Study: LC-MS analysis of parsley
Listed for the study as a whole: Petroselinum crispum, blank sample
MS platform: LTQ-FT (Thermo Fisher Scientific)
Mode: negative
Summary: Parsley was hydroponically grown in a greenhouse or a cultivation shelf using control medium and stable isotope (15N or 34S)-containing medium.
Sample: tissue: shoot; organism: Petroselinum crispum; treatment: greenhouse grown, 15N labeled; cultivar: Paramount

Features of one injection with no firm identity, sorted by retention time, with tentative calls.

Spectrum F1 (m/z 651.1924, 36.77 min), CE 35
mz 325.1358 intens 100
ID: Tentative composition C30H35O16-. A better scan would help confirm this. Much of the strong signal is not assigned to this ion.

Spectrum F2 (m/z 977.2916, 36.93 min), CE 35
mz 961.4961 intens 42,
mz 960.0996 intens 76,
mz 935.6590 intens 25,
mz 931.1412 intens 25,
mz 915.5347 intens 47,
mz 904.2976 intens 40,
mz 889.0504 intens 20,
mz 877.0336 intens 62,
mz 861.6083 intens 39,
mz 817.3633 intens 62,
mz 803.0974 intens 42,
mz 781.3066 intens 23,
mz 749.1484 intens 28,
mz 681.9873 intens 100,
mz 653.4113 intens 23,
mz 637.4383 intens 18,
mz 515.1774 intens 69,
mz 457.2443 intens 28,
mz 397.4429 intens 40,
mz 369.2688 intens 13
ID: Tentative composition C45H53O24-. A better scan would help confirm this. Much of the strong signal is not assigned to this ion.

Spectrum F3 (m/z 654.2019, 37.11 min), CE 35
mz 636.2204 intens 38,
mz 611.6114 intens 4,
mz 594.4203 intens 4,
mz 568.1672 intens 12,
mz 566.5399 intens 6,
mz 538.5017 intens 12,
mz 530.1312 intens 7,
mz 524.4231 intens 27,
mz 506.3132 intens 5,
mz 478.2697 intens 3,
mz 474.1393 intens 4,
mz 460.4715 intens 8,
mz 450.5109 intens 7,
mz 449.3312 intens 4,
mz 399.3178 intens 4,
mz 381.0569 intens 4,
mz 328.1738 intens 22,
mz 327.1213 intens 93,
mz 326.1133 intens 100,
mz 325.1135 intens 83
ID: Unknown.

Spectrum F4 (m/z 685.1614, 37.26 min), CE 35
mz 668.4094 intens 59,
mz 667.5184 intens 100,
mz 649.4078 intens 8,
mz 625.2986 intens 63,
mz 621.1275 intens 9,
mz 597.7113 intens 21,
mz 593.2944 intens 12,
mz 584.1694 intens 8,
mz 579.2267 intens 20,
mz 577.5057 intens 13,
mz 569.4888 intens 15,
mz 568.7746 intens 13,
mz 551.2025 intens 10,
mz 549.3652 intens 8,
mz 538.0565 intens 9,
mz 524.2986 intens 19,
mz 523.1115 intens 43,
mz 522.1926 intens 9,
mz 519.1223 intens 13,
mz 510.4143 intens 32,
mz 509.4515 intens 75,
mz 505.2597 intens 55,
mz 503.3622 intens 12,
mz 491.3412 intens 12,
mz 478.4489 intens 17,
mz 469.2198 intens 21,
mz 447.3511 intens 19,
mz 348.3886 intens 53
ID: Tentative composition C29H33O19-. Much of the strong signal is not assigned to this ion.

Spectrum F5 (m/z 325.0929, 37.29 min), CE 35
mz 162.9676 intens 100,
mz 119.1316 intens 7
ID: Tentative composition C15H17O8-. A better scan would help confirm this. Much of the strong signal is not assigned to this ion.

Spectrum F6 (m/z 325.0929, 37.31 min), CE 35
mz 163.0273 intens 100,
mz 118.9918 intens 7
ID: Tentative composition C15H17O8-. A better scan would help confirm this. Much of the strong signal is not assigned to this ion.

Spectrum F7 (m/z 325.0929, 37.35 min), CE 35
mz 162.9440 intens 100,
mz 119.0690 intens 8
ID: Tentative composition C15H17O8-. A better scan would help confirm this. Much of the strong signal is not assigned to this ion.

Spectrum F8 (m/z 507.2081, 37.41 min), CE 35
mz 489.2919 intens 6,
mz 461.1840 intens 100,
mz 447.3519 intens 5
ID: The ion is C22H35O13-. A better scan would help confirm this. Much of the strong signal is not assigned to this ion.

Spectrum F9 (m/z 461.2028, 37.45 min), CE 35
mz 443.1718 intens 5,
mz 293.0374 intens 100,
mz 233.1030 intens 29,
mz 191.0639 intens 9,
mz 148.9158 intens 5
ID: The ion is C21H33O11-. A better scan would help confirm this. Much of the strong signal is not assigned to this ion.

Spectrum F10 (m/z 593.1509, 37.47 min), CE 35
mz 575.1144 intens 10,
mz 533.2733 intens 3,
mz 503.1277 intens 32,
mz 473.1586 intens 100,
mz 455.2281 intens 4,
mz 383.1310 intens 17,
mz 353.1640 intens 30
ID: The ion is C27H29O15-. A better scan would help confirm this. Much of the strong signal is not assigned to this ion.

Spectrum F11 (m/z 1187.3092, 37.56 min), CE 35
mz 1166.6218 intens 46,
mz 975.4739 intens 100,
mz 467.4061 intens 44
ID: Tentative composition C54H59O30-. Much of the strong signal is not assigned to this ion.

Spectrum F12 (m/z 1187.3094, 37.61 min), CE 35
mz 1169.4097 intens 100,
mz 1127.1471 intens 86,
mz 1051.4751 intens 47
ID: Tentative composition C54H59O30-. Much of the strong signal is not assigned to this ion.

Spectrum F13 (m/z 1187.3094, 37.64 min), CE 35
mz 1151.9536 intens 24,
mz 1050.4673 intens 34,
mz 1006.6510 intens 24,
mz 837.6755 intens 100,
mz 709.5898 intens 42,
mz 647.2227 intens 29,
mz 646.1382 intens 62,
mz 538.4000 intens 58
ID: Tentative composition C54H59O30-. Much of the strong signal is not assigned to this ion.

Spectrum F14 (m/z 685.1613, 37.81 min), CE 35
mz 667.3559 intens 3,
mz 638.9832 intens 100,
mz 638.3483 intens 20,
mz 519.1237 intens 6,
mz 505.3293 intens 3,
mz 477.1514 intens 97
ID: Tentative composition C29H33O19-. A better scan would help confirm this. Much of the strong signal is not assigned to this ion.

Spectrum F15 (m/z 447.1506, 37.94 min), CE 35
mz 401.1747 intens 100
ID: Tentative composition C19H27O12-. Another ion of the same compound would help confirm this. Much of the strong signal is not assigned to this ion.
